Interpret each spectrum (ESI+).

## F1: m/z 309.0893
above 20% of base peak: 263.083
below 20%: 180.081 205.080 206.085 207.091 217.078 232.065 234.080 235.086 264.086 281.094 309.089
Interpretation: [M+H]+ of C17H12N2O4, probably Flazin, O=C(O)c1cc2c([nH]c3ccccc32)c(-c2ccc(CO)o2)n1. Likely class: Harmala alkaloids. Estimated probability 0.81. Elutes at 4.4 min.
Assigned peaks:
309.089: C17H13N2O4+ (precursor)
281.094: C16H13N2O3+
263.083: C16H11N2O2+
235.086: C15H11N2O+
207.091: C14H11N2+
Possible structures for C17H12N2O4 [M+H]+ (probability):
Flazin, O=C(O)c1cc2c([nH]c3ccccc32)c(-c2ccc(CO)o2)n1, p=81%
none of these, p=19%

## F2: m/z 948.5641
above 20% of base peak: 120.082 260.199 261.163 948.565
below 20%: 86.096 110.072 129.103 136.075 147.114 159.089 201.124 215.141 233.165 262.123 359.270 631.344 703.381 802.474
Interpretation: Fragments with one fitting formula: 86.096 C5H12N+. Commonly read as 86.096 (leucine or isoleucine immonium), though other structures fit. Formula: undetermined. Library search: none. Elutes at 4.5 min.

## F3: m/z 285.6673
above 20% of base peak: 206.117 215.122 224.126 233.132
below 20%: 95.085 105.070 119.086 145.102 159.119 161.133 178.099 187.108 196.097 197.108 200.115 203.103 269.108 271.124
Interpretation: Formula: undetermined. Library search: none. Elutes at 5.0 min.

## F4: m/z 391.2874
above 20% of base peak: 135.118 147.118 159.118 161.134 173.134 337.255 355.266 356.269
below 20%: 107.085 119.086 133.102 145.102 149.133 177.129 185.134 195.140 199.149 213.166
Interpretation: C24H39O4+; most likely C24H38O4 as [M+H]+. No structure assigned. Likely class: Steroids and steroid derivatives. This scan alone may not settle the call. Estimated probability 0.76. Elutes at 5.1 min.
Assigned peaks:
355.266: C24H35O2+
337.255: C24H33O+
213.166: C16H21+
199.149: C15H19+
195.140: C12H19O2+
185.134: C14H17+
177.129: C12H17O+
173.134: C13H17+
161.134: C12H17+
159.118: C12H15+
149.133: C11H17+
147.118: C11H15+
145.102: C11H13+
135.118: C10H15+
133.102: C10H13+
119.086: C9H11+
107.085: C8H11+
Possible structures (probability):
CC(CCC(=O)O)C1CCC2C3CC(=O)C4CC(O)CCC4(C)C3CCC12C as [M+H]+, p=14%
3beta,7beta-Dihydroxychol-5-en-24-oic Acid, CC(CCC(=O)O)C1CCC2C3C(O)C=C4CC(O)CCC4(C)C3CCC12C as [M+H]+, p=6%
Muricholic acid, CC(CCC(=O)O)C1CCC2C3C(O)C(O)C4CC(O)CCC4(C)C3CCC12C as [M+H-H2O]+, p=4%
12alpha-hydroxy-3-oxo-5beta-cholan-24-oate, CC(CCC(=O)O)C1CCC2C3CCC4CC(=O)CCC4(C)C3CC(O)C12C as [M+H]+, p=3%
none of these, p=73%

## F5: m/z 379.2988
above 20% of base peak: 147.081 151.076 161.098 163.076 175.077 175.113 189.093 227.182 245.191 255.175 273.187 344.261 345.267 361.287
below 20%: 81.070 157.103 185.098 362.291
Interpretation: Tentative composition C22H39N2O3+. This scan alone may not settle the call. Estimated probability 0.79. Elutes at 5.1 min.
Assigned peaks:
361.287: C22H37N2O2+
344.261: C22H34NO2+
245.191: C17H25O+
189.093: C12H13O2+
185.098: C13H13O+
175.113: C12H15O+
175.077: C11H11O2+
163.076: C10H11O2+
161.098: C11H13O+
157.103: C12H13+
151.076: C9H11O2+
147.081: C10H11O+
81.070: C6H9+

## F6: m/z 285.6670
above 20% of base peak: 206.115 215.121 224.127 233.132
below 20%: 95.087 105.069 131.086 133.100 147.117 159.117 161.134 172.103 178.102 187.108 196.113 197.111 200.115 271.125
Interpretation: Formula: undetermined. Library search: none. Elutes at 5.1 min.

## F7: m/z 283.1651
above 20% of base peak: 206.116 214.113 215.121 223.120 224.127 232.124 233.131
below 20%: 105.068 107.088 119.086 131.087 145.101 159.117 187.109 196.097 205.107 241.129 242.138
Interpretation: Formula: undetermined. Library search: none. Elutes at 5.2 min.

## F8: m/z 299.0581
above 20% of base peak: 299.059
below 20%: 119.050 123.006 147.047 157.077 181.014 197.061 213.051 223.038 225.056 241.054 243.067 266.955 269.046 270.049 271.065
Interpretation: Tentatively Irilone, O=c1c(-c2ccc(O)cc2)coc2cc3c(c(O)c12)OCO3 (C16H10O6, [M+H]+). Likely class: Isoflavonoids. Estimated probability 0.67. Elutes at 5.3 min.
Assigned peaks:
269.046: C15H9O5+
243.067: C14H11O4+
225.056: C14H9O3+
197.061: C13H9O2+
181.014: C8H5O5+
119.050: C8H7O+
Possible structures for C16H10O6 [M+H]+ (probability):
Irilone, O=c1c(-c2ccc(O)cc2)coc2cc3c(c(O)c12)OCO3, p=67%
8,9-dihydroxy-7-phenyl-[1,3]dioxolo[4,5-g]chromen-6-one, O=c1oc2cc3c(c(O)c2c(O)c1-c1ccccc1)OCO3, p=3%
none of these, p=30%

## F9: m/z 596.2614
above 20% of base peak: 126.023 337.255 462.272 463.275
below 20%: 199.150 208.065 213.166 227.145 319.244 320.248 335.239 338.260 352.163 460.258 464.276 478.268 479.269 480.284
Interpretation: [M+H]+ of C26H45NO10S2; a weak lead is 3-Sulfocholyltaurine, CC(CCC(=O)NCCS(=O)(=O)O)C1CCC2C3C(O)CC4CC(OS(=O)(=O)O)CCC4(C)C3CC(O)C12C or something close to it. Estimated probability 0.52. Elutes at 5.3 min.
Assigned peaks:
208.065: C7H14NO4S+
126.023: C2H8NO3S+
Possible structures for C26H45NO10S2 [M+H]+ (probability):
3-Sulfocholyltaurine, CC(CCC(=O)NCCS(=O)(=O)O)C1CCC2C3C(O)CC4CC(OS(=O)(=O)O)CCC4(C)C3CC(O)C12C, p=40%
CC(CCC(=O)NCCS(=O)(=O)O)C1CCC2C3C(OS(=O)(=O)O)CC4CC(O)CCC4(C)C3CC(O)C12C, p=13%
CC(CCC(=O)NCCS(=O)(=O)O)C1CCC2C3C(OS(=O)(=O)O)C(O)C4CC(O)CCC4(C)C3CCC12C, p=6%
none of these, p=41%

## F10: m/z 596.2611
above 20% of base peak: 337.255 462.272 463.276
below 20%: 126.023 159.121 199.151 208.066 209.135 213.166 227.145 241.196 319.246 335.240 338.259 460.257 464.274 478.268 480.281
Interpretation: [M+H]+ of C26H45NO10S2; a weak lead is 3-Sulfocholyltaurine, CC(CCC(=O)NCCS(=O)(=O)O)C1CCC2C3C(O)CC4CC(OS(=O)(=O)O)CCC4(C)C3CC(O)C12C or something close to it. Estimated probability 0.52. Elutes at 5.4 min.
Assigned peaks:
209.135: C13H21S+
208.066: C7H14NO4S+
199.151: C12H23S+
159.121: C9H19S+
126.023: C2H8NO3S+
Possible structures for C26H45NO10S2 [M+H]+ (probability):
3-Sulfocholyltaurine, CC(CCC(=O)NCCS(=O)(=O)O)C1CCC2C3C(O)CC4CC(OS(=O)(=O)O)CCC4(C)C3CC(O)C12C, p=40%
CC(CCC(=O)NCCS(=O)(=O)O)C1CCC2C3C(OS(=O)(=O)O)CC4CC(O)CCC4(C)C3CC(O)C12C, p=13%
CC(CCC(=O)NCCS(=O)(=O)O)C1CCC2C3C(OS(=O)(=O)O)C(O)C4CC(O)CCC4(C)C3CCC12C, p=6%
none of these, p=41%

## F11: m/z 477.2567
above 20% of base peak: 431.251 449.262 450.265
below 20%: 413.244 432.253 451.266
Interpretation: Mass differences fit CO to 449.262, CH2O2 to 431.251. Formula: undetermined. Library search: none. Elutes at 5.6 min.

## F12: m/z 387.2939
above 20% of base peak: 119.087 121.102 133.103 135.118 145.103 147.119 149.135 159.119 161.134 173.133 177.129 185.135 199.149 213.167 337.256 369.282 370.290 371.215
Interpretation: Likely COC(=O)CCC(C)C1CCC2C3C(O)C(O)C4CC(O)CCC4(C)C3CCC12C or a close isomer (C25H42O5, [M+H-2H2O]+). Likely class: Steroids and steroid derivatives. This scan alone may not settle the call. Estimated probability 0.76. Elutes at 5.8 min.
Assigned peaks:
369.282: C25H37O2+
337.256: C24H33O+
199.149: C15H19+
177.129: C12H17O+
173.133: C13H17+
161.134: C12H17+
147.119: C11H15+
135.118: C10H15+
133.103: C10H13+
121.102: C9H13+
119.087: C9H11+
Possible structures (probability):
COC(=O)CCC(C)C1CCC2C3C(O)C(O)C4CC(O)CCC4(C)C3CCC12C as [M+H-2H2O]+, p=19%
COC(=O)CCC(C)C1CCC2C3C(O)CC4(O)CC(O)CCC4(C)C3CCC12C as [M+H-2H2O]+, p=6%
COC(=O)CCC(C)C1CCC2C3CC(=O)C4CC(O)CCC4(C)C3CCC12C as [M+H-H2O]+, p=3%
none of these, p=72%

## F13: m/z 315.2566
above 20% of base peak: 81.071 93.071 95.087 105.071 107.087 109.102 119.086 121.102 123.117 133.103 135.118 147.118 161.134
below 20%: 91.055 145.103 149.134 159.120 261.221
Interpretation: C18H35O4+; most likely C18H34O4 as [M+H]+. No structure assigned. Estimated probability 0.88. Elutes at 5.8 min.
Assigned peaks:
261.221: C18H29O+
161.134: C12H17+
149.134: C11H17+
147.118: C11H15+
145.103: C11H13+
135.118: C10H15+
133.103: C10H13+
123.117: C9H15+
121.102: C9H13+
119.086: C9H11+
109.102: C8H13+
107.087: C8H11+
105.071: C8H9+
95.087: C7H11+
93.071: C7H9+
91.055: C7H7+
81.071: C6H9+
Possible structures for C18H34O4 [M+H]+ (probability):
18-hydroxy-(9,10)-epoxy-octadecanoate, O=C(O)CCCCCCCC1OC1CCCCCCCCO, p=11%
none of these, p=89%

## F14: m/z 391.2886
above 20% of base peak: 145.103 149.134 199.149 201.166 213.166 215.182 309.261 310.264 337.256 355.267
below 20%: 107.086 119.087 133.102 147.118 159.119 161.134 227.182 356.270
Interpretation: Tentatively 12-Ketolithocholic acid, CC(CCC(=O)O)C1CCC2C3CCC4CC(O)CCC4(C)C3CC(=O)C12C (C24H38O4, [M+H]+). Estimated probability 0.56. Elutes at 5.9 min.
Assigned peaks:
355.267: C24H35O2+
337.256: C24H33O+
309.261: C23H33+
227.182: C17H23+
215.182: C16H23+
213.166: C16H21+
201.166: C15H21+
199.149: C15H19+
161.134: C12H17+
149.134: C11H17+
147.118: C11H15+
145.103: C11H13+
133.102: C10H13+
119.087: C9H11+
107.086: C8H11+
Possible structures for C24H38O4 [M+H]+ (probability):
12-Ketolithocholic acid, CC(CCC(=O)O)C1CCC2C3CCC4CC(O)CCC4(C)C3CC(=O)C12C, p=56%
CC(CC(O)C(=O)O)C1CCC2C3CCC4CCCCC4(C)C3CC(=O)C12C, p=5%
7beta-Hydroxy-12-oxo-5beta-cholan-24-oic Acid, CC(CCC(=O)O)C1CCC2C3C(O)CC4CCCCC4(C)C3CC(=O)C12C, p=4%
none of these, p=35%

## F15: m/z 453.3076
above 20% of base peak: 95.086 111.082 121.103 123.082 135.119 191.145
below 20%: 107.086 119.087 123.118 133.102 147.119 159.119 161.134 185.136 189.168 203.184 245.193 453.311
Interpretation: Fragments with one fitting formula: 135.119 C10H15+, 123.118 C9H15+, 123.082 C8H11O+, 121.103 C9H13+, 107.086 C8H11+, 95.086 C7H11+. Formula candidates: C26H45O4S+ (score 0.10, explains 100%). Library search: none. Elutes at 6.6 min.

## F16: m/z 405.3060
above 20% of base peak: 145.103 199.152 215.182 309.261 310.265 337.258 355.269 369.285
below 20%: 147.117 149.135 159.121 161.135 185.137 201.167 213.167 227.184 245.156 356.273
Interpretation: Mass differences fit 2 H2O to 369.285. Formula candidates: C22H45O4S+ (score 0.12, explains 96%). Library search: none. Elutes at 6.8 min.

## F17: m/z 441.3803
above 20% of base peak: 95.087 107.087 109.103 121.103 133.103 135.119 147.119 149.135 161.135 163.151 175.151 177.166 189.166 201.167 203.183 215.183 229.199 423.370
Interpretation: Mass differences fit H2O to 423.370. Fragments with one fitting formula: 121.103 C9H13+, 109.103 C8H13+, 107.087 C8H11+, 95.087 C7H11+. Formula: undetermined. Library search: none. Elutes at 7.5 min.

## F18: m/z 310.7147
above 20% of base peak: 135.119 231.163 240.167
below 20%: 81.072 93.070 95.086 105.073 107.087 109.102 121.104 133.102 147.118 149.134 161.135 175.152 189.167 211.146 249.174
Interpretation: Fragments with one fitting formula: 109.102 C8H13+, 107.087 C8H11+, 93.070 C7H9+. Formula: undetermined. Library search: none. Elutes at 7.5 min.

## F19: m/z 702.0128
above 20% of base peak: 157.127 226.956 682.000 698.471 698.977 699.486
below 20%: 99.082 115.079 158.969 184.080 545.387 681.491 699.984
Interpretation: Mass differences fit HF to 682.000. Fragments with one fitting formula: 99.082 C6H11O+. Formula: undetermined. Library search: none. Elutes at 10.2 min.

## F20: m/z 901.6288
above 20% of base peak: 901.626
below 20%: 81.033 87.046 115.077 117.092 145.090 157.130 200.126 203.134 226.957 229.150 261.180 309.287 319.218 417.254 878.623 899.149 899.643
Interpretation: Fragments with one fitting formula: 115.077 C6H11O2+, 87.046 C4H7O2+. Formula: undetermined. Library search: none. Elutes at 10.8 min.

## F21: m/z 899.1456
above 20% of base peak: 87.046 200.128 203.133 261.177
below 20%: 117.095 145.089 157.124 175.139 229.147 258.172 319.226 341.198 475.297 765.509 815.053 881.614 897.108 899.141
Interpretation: Fragments with one fitting formula: 157.124 C9H17O2+. Formula: undetermined. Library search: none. Elutes at 10.9 min.

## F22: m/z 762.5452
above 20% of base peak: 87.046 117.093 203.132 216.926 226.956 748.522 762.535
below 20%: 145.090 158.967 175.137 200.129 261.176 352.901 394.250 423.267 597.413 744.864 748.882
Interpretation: Fragments with one fitting formula: 117.093 C6H13O2+, 87.046 C4H7O2+. Formula: undetermined. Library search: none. Elutes at 11.2 min.

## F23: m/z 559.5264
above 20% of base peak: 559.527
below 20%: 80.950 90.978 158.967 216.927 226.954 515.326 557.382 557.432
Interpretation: Reads as inorganic or metal-containing ion. Estimated probability 0.80. Elutes at 11.6 min.

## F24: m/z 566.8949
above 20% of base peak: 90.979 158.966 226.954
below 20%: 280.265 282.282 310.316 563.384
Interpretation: Reads as inorganic or metal-containing ion. Estimated probability 0.80. Elutes at 11.8 min.

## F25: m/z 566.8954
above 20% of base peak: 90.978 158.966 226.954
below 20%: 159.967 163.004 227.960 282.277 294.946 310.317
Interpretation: Reads as inorganic or metal-containing ion. Estimated probability 0.80. Elutes at 11.8 min.

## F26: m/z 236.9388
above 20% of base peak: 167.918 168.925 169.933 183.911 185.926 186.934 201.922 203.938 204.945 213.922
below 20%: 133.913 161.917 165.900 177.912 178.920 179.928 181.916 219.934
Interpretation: Reads as inorganic or metal-containing ion. Estimated probability 0.80. Elutes at 12.4 min.

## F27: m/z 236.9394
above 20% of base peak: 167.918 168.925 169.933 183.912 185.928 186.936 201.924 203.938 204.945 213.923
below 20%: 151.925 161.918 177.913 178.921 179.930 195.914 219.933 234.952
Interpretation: Reads as inorganic or metal-containing ion. Estimated probability 0.80. Elutes at 12.5 min.

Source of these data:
Sample origin: Mus musculus
MS platform: maXis
Preparation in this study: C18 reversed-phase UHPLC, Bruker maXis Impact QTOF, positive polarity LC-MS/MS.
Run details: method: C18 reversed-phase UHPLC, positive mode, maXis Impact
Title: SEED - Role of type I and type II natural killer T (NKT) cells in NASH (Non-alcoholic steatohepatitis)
